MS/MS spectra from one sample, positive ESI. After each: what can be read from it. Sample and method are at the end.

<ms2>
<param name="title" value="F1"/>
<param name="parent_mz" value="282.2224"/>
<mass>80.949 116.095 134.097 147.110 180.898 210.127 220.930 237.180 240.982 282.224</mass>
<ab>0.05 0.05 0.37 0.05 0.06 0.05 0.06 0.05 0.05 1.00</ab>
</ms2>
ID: Likely formula C20H27N ([M+H]+, ion C20H28N+). Observed at 7.4 min.

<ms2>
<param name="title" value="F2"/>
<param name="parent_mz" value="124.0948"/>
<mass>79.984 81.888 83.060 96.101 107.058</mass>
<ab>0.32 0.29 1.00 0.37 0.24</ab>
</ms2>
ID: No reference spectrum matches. No confident formula. Precursor loses CO to 96.101. Observed at 9.5 min.

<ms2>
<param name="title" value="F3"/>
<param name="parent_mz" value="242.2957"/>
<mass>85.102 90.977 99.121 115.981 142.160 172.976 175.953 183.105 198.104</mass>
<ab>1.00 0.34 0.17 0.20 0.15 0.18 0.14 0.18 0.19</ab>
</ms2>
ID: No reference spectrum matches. No confident formula. Observed at 10.1 min.

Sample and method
Mass spectrometer: impact
Method: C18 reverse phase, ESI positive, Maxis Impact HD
Run type: blank
Data set: Malawi Legume Study
Tags: Stool, metabolomics
